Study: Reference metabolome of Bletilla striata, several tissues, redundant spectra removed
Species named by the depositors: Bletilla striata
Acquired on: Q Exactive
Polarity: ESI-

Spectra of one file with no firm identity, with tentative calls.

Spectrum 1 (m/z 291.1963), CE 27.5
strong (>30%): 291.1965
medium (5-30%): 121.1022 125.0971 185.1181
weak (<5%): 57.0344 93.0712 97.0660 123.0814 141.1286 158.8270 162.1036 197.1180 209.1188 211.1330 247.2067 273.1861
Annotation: Probably FA 18:4;O, C18H28O3, as [M-H]-.
Annotated peaks: 57.0344 C3H5O-; 93.0712 C7H9-; 97.0660 C6H9O-; 121.1022 C9H13-; 123.0814 C8H11O-; 125.0971 C8H13O-; 141.1286 C9H17O-; 185.1181 C10H17O3-; 197.1180 C11H17O3-; 209.1188 C12H17O3-; 247.2067 C17H27O-; 273.1861 C18H25O2-; 291.1965 C18H27O3- precursor

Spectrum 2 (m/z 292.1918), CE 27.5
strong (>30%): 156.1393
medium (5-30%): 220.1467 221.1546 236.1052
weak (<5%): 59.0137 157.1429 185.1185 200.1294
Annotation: Likely Nonivamide, CCCCCCCCC(=O)NCc1ccc(O)c(OC)c1 (C17H27NO3, [M-H]-). Class: Phenols.
Structure candidates for C17H27NO3 [M-H]-, most likely first: Nonivamide, CCCCCCCCC(=O)NCc1ccc(O)c(OC)c1: 73%; Nordihydrocapsaicin, COc1cc(CNC(=O)CCCCCC(C)C)ccc1O: 16%; other: 11%
Annotated peaks: 156.1393 C9H18NO- (piece *NC(=O)CCCCCCCC); 200.1294 C10H18NO3-; 221.1546 C14H21O2-

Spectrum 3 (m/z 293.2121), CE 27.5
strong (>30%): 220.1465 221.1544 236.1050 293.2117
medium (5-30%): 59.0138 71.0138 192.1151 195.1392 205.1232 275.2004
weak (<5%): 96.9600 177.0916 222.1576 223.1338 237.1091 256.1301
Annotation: The ion is C18H29O3-.

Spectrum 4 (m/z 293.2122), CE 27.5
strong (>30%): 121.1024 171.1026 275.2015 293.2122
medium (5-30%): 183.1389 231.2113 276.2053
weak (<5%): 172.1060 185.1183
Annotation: The ion is C18H29O3-. Class: Fatty Acyls.
Annotated peaks: 121.1024 C9H13-; 171.1026 C9H15O3-; 183.1389 C11H19O2-; 185.1183 C10H17O3-; 293.2122 C18H29O3- precursor

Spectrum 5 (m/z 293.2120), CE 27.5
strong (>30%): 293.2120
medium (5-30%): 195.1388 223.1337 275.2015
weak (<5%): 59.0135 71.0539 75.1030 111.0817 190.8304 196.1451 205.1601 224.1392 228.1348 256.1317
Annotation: The ion is C18H29O3-.

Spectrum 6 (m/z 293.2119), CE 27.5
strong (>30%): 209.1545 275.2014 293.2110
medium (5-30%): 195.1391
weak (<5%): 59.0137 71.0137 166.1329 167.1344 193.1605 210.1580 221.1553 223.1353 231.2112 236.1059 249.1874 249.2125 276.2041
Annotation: Precursor loses H2O to 275.2014. Fragments with one fitting formula: 59.0137 C2H3O2-.

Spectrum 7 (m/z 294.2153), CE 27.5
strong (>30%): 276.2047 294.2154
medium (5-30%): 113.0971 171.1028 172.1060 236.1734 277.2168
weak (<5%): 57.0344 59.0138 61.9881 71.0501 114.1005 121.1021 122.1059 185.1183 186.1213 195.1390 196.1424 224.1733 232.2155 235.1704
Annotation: Precursor loses H2O to 276.2047. Fragments with one fitting formula: 113.0971 C7H13O-, 71.0501 C4H7O-, 59.0138 C2H3O2-, 57.0344 C3H5O-.

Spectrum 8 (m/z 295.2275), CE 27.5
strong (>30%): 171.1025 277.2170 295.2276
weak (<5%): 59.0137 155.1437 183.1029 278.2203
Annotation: The ion is C18H31O3-.

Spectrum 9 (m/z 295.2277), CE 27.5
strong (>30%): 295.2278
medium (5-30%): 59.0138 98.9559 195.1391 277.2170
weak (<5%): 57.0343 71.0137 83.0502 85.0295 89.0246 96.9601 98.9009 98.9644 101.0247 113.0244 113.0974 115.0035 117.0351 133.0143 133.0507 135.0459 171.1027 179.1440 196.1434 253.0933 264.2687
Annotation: The ion is C18H31O3-. Class: Fatty Acyls.
Annotated peaks: 57.0343 C3H5O-; 59.0138 C2H3O2-; 71.0137 C3H3O2-; 83.0502 C5H7O-; 85.0295 C4H5O2-; 89.0246 C3H5O3-; 101.0247 C4H5O3-; 113.0244 C5H5O3-; 113.0974 C7H13O-; 117.0351 C8H5O-; 135.0459 C8H7O2-; 171.1027 C9H15O3-; 179.1440 C12H19O-; 195.1391 C12H19O2-; 295.2278 C18H31O3- precursor

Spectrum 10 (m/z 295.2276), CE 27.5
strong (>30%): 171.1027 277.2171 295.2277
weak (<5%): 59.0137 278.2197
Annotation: The ion is C18H31O3-.

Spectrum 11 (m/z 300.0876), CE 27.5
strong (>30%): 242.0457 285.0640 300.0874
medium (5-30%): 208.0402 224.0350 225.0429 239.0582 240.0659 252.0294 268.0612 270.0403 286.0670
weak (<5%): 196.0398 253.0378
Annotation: C16H14NO5-; most likely C16H15NO5 as [M-H]-. No structure assigned.

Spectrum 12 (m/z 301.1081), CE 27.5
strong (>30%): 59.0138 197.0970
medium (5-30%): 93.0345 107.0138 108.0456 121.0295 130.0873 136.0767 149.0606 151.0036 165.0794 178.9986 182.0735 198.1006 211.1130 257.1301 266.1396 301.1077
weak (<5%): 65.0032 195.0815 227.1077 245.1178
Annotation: C17H17O5-; most likely C17H18O5 as [M-H]-. No structure assigned.
Annotated peaks: 59.0138 C2H3O2-; 65.0032 C4HO-; 93.0345 C6H5O-; 121.0295 C7H5O2-; 149.0606 C9H9O2-; 182.0735 C13H10O-•; 195.0815 C14H11O-; 197.0970 C14H13O-; 211.1130 C15H15O-; 227.1077 C15H15O2-; 301.1077 C17H17O5- precursor

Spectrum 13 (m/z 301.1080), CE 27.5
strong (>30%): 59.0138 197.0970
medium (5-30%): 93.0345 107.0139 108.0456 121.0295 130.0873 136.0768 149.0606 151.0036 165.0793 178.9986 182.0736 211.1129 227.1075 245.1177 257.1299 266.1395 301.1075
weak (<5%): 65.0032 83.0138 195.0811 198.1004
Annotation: C17H17O5-; most likely C17H18O5 as [M-H]-. No structure assigned.
Annotated peaks: 59.0138 C2H3O2-; 65.0032 C4HO-; 93.0345 C6H5O-; 121.0295 C7H5O2-; 149.0606 C9H9O2-; 182.0736 C13H10O-•; 197.0970 C14H13O-; 211.1129 C15H15O-; 301.1075 C17H17O5- precursor

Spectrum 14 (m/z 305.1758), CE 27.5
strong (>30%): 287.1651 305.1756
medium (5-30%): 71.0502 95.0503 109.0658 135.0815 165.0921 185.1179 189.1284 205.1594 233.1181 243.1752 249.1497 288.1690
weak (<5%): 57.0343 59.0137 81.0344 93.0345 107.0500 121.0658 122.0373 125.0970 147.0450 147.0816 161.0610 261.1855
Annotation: The ion is C18H25O4-.
Annotated peaks: 59.0137 C2H3O2-; 71.0502 C4H7O-; 95.0503 C6H7O-; 109.0658 C7H9O-; 121.0658 C8H9O-; 125.0970 C8H13O-; 135.0815 C9H11O-; 147.0450 C9H7O2-; 165.0921 C10H13O2-; 189.1284 C13H17O-; 249.1497 C15H21O3-; 305.1756 C18H25O4- precursor

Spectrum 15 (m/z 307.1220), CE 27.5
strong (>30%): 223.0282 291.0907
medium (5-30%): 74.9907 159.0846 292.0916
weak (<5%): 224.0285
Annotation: Ranked ion formulas (unconfirmed): C16H20ClN2O2- (score 0.37, explains 47%).

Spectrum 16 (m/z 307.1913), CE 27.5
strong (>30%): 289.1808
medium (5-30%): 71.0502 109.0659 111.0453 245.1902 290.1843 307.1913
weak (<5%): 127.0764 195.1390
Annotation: The ion is C18H27O4-.

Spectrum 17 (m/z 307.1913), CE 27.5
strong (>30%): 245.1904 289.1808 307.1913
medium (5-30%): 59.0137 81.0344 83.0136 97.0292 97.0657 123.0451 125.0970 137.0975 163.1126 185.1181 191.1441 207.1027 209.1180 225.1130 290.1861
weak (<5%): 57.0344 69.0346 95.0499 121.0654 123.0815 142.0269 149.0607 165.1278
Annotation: The ion is C18H27O4-.

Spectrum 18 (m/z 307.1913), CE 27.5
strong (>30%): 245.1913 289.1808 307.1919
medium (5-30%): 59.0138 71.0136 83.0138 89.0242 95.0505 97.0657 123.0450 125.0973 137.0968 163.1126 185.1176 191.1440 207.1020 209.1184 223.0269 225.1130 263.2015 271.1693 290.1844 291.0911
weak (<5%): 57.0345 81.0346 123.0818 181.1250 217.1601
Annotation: The ion is C18H27O4-.
Annotated peaks: 57.0345 C3H5O-; 59.0138 C2H3O2-; 71.0136 C3H3O2-; 81.0346 C5H5O-; 83.0138 C4H3O2-; 89.0242 C3H5O3-; 95.0505 C6H7O-; 97.0657 C6H9O-; 123.0450 C7H7O2-; 123.0818 C8H11O-; 125.0973 C8H13O-; 137.0968 C9H13O-; 163.1126 C11H15O-; 181.1250 C11H17O2-; 191.1440 C13H19O-; 209.1184 C12H17O3-; 217.1601 C15H21O-; 225.1130 C12H17O4-; 245.1913 C17H25O-; 307.1919 C18H27O4- precursor

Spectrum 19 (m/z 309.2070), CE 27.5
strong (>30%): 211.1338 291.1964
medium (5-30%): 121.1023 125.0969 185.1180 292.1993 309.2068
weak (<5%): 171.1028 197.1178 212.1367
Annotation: The ion is C18H29O4-.
